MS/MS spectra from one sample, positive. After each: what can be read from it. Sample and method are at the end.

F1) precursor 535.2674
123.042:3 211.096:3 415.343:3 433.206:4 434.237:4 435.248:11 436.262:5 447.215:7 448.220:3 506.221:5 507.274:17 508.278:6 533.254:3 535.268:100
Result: Precursor loses CO to 507.274. It comes off at 9.0 min.

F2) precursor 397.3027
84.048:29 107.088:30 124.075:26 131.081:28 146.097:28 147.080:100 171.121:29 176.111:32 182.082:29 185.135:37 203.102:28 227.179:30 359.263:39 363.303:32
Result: Fragments with one fitting formula: 146.097 C10H12N+. It comes off at 5.1 min.

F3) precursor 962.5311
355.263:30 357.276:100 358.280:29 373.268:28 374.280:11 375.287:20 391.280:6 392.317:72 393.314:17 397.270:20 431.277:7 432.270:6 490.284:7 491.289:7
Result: Tentative composition C48H84NO14S2+. This ion alone may not settle the call. It comes off at 5.4 min.
Fragment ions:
357.276 C24H37O2+
374.280 C27H36N+
391.280 C24H39O4+
397.270 C26H37O3+

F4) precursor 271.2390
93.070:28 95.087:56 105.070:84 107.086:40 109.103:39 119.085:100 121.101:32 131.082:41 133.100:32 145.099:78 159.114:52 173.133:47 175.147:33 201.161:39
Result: The ion is C20H31+. It comes off at 6.9 min.

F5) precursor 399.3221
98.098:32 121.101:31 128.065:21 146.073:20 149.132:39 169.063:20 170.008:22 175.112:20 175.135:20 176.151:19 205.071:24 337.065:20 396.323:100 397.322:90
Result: Fragments with one fitting formula: 170.008 C6H4NO5+, 149.132 C11H17+, 121.101 C9H13+. It comes off at 5.1 min.

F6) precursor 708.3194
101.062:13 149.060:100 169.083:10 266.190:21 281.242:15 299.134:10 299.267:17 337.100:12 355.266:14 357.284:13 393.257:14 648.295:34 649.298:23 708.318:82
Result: Precursor loses C2H4O2 to 648.295. It comes off at 6.3 min.

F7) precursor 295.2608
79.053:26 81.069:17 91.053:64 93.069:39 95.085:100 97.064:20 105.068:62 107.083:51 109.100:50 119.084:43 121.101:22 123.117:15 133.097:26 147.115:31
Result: The ion is C19H35O2+. A better scan would help confirm this. It comes off at 8.1 min.
Fragment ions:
79.053 C6H7+
81.069 C6H9+
91.053 C7H7+
93.069 C7H9+
95.085 C7H11+
97.064 C6H9O+
109.100 C8H13+
119.084 C9H11+
121.101 C9H13+
123.117 C9H15+
147.115 C11H15+

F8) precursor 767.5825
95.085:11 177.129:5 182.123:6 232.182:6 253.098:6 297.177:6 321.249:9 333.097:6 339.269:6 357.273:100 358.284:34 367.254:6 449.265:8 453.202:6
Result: Tentative composition C48H79O7+. Much of the strong signal is not assigned to this ion. It comes off at 6.2 min.

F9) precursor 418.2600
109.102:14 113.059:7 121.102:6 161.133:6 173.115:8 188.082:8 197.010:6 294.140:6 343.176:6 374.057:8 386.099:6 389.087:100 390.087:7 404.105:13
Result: Fragments with one fitting formula: 161.133 C12H17+, 121.102 C9H13+. It comes off at 5.1 min.

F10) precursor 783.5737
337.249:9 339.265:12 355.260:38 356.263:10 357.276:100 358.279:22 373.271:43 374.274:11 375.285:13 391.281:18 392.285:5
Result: [M+H]+ of C48H78O8; a weak lead is CC(CCC(=O)O)C1CCC2C3C(O)CC4CC(OC(=O)CCC(C)C5CCC6C7C(O)CC8CC(O)CCC8(C)C7CC(O)C56C)CCC4(C)C3CCC12C or something close to it. It comes off at 5.9 min.
Chance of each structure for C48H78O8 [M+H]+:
CC(CCC(=O)O)C1CCC2C3C(O)CC4CC(OC(=O)CCC(C)C5CCC6C7C(O)CC8CC(O)CCC8(C)C7CC(O)C56C)CCC4(C)C3CCC12C, p=0.38
CC(CCC(=O)OC1CCC2(C)C(C1)CC(O)C1C2CC(O)C2(C)C(C(C)CCC(=O)O)CCC12)C1CCC2C3CCC4CC(O)CCC4(C)C3CC(O)C12C, p=0.10
CC(CCC(=O)OC1CCC2(C)C(C1)CC(O)C1C2CC(O)C2(C)C(C(C)CCC(=O)O)CCC12)C1CCC2C3C(O)CC4CC(O)CCC4(C)C3CCC12C, p=0.07
something else, p=0.45
Fragment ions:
337.249 C24H33O+
339.265 C24H35O+
355.260 C24H35O2+
357.276 C24H37O2+
373.271 C24H37O3+
375.285 C24H39O3+
391.281 C24H39O4+

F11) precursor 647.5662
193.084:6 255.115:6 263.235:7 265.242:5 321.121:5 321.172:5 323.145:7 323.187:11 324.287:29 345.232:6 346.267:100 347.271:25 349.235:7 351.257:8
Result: Tentative composition C40H75N2O4+. A better scan would help confirm this. It comes off at 7.5 min.

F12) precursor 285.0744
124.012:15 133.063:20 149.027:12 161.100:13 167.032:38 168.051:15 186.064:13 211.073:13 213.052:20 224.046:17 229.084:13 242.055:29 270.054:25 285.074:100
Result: [M+H]+ of C16H12O5; probably biochanin A, COc1ccc(-c2coc3cc(O)cc(O)c3c2=O)cc1 or a near isomer. Class: Isoflavonoids. It comes off at 5.8 min.
Chance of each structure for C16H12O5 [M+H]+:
Prunetin, COc1cc(O)c2c(=O)c(-c3ccc(O)cc3)coc2c1, p=0.28
biochanin A, COc1ccc(-c2coc3cc(O)cc(O)c3c2=O)cc1, p=0.08
something else, p=0.64
Fragment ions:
133.063 C9H9O+
167.032 C8H7O4+
211.073 C14H11O2+ loss of C2H2O3
213.052 C13H9O3+ loss of C3H4O2
229.084 C14H13O3+ loss of C2O2
285.074 precursor

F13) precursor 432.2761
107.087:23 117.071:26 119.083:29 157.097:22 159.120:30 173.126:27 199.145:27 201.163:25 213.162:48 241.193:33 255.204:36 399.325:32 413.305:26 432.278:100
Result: Tentative composition C18H42NO10+. The call may need more than this one scan. It comes off at 5.5 min.

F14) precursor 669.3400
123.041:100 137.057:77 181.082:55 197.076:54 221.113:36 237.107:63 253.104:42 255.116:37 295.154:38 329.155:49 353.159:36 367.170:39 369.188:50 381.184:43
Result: Candidate ion formulas, none certain: C32H54NaO13+ (100% of fragment height). It comes off at 11.5 min.

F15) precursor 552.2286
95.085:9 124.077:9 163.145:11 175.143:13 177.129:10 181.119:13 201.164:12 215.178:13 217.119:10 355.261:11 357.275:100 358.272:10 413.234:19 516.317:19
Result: Fragments with one fitting formula: 95.085 C7H11+. It comes off at 5.4 min.

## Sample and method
Organisms in the study include: Homo sapiens, Bacteria
Mass spectrometer: Orbitrap Fusion
Preparation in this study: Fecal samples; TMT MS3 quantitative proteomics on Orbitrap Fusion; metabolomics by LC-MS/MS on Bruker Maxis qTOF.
Title: UC Severity Multiomics MSV000082094
Repository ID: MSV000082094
